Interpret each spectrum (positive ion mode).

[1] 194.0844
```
50.0572/4
59.0498/3
71.0736/7
72.0814/100 C4H10N+
123.0111/33 C3H7O3S+ (C4H9N lost)
135.0434/7
147.0806/9
164.0377/7 C5H10NO3S+ (C2H6 lost)
194.0845/96 C7H16NO3S+ precursor
```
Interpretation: Ion formula probably C7H16NO3S+. Confidence 0.77. Eluted at 17.4 min. Collision energy 35.

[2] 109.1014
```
56.0795/9
67.0550/84 C5H7+ (C3H6 lost)
81.0704/38 C6H9+ (C2H4 lost)
109.1013/100 C8H13+ precursor
```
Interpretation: Composition C8H13+; not identified further. This scan alone may not settle the call. Confidence 0.98. Eluted at 17.4 min. Collision energy 35.

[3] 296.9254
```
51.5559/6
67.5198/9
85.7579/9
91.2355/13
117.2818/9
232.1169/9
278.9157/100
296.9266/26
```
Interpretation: Reads as inorganic or metal-containing ion. This scan alone may not settle the call. Confidence 0.78. Eluted at 17.5 min. Collision energy 35.

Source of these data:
Source: Mus musculus
Acquired on: Thermo Q Exactive Orbitrap
Material: placenta
Genotype: wild type
Method: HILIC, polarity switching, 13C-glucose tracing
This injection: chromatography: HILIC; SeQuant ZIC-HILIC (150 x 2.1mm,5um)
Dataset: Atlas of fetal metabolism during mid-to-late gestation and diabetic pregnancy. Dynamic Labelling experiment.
